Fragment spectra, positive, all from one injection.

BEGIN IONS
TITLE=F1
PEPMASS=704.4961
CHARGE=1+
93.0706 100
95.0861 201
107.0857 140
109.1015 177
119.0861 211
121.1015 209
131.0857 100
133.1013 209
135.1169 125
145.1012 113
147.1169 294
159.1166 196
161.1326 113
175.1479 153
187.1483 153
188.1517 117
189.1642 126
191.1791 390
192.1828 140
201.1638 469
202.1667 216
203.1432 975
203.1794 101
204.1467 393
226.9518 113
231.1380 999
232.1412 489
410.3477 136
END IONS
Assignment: By mass alone: 147.1169 C11H15+, 121.1015 C9H13+, 119.0861 C9H11+. It comes off at 578 s.

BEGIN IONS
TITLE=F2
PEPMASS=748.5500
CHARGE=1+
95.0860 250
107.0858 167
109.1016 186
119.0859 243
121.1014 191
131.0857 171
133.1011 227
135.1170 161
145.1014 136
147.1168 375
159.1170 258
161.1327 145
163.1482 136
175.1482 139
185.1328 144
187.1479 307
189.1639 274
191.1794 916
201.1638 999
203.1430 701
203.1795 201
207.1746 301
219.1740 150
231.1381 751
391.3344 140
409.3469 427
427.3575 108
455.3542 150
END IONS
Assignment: Formula candidates: C40H79NO9P+ (score 0.48, explains 100%); C47H74NO6+ (score 0.31, explains 100%). By mass alone: 159.1170 C12H15+, 147.1168 C11H15+, 95.0860 C7H11+. It comes off at 578 s.

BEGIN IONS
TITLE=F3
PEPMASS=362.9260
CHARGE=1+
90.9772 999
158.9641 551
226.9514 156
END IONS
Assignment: Probably not a sample metabolite as such: salt cluster ion, C5H5O10Na6+. (p = 0.94). It comes off at 580 s.

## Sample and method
Species: Stachytarpheta cayennensis
MS platform: Q Exactive
Sample metadata: method: C18 reverse phase, positive mode, Q Exactive; extract: methanol-water (4:1); latitude and longitude as deposited: 21.63 N, 158.04 W; material: plant
Study: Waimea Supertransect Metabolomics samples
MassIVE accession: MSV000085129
